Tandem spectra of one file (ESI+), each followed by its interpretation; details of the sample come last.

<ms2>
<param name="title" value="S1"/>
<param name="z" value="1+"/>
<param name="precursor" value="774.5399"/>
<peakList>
<Peak MZ="95.085" y="6" ann="C7H11+"/>
<Peak MZ="97.065" y="4"/>
<Peak MZ="120.966" y="41"/>
<Peak MZ="121.101" y="5" ann="C9H13+"/>
<Peak MZ="135.117" y="4" ann="C10H15+"/>
<Peak MZ="145.998" y="10" ann="C2H6NNaO3P+"/>
<Peak MZ="164.008" y="56" ann="C2H8NNaO4P+"/>
<Peak MZ="176.992" y="5" ann="C3H7NaO5P+"/>
<Peak MZ="184.073" y="100"/>
<Peak MZ="185.077" y="13"/>
<Peak MZ="186.078" y="5"/>
<Peak MZ="198.089" y="7"/>
<Peak MZ="203.180" y="5" ann="C15H23+"/>
<Peak MZ="307.300" y="25" ann="C21H39O+"/>
<Peak MZ="414.275" y="5" ann="C20H42NNaO4P+"/>
<Peak MZ="445.269" y="9" ann="C21H43NaO6P+"/>
<Peak MZ="463.222" y="36" ann="C23H37NaO6P+"/>
<Peak MZ="611.541" y="11" ann="C41H71O3+"/>
<Peak MZ="633.522" y="65"/>
<Peak MZ="651.533" y="9"/>
<Peak MZ="731.500" y="72" ann="C41H73NaO7P+ (C2H5N lost)"/>
<Peak MZ="774.541" y="6" ann="C43H78NNaO7P+ (precursor)"/>
</peakList>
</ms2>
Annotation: Ion formula probably C43H78NNaO7P+. Class: Glycerophospholipids. A better scan would help confirm this. It comes off at 21.8 min.

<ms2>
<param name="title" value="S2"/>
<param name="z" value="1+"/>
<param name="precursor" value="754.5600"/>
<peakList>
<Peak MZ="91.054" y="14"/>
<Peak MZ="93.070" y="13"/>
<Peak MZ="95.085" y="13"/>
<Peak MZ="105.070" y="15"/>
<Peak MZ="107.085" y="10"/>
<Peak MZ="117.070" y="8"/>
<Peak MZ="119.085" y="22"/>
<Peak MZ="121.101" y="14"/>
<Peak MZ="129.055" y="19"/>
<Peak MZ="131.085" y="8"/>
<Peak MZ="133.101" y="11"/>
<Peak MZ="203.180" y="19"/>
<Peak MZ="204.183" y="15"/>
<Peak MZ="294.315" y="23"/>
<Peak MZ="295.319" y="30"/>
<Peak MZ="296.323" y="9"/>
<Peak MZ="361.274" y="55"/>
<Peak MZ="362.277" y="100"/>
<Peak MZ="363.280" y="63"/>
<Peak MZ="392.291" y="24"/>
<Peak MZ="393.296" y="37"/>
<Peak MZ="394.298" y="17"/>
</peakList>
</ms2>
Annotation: Small ions: 133.101 C10H13+, 131.085 C10H11+, 129.055 C6H9O3+, 121.101 C9H13+, 119.085 C9H11+, 117.070 C9H9+, 107.085 C8H11+, 105.070 C8H9+, 95.085 C7H11+, 93.070 C7H9+, 91.054 C7H7+. No confident formula. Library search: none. It comes off at 21.8 min.

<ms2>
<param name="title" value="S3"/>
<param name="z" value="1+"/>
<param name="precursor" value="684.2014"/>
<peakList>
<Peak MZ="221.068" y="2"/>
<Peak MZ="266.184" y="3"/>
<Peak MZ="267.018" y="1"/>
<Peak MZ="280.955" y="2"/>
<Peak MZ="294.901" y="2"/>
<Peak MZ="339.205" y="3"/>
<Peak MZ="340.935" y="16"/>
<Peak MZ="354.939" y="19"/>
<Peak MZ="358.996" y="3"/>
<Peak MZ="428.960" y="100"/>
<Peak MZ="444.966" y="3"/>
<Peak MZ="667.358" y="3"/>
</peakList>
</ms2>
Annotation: Reads as siloxane background ion. A better scan would help confirm this. It comes off at 21.7 min.

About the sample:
Source: Homo sapiens
Instrument: LTQ Velos ETD
This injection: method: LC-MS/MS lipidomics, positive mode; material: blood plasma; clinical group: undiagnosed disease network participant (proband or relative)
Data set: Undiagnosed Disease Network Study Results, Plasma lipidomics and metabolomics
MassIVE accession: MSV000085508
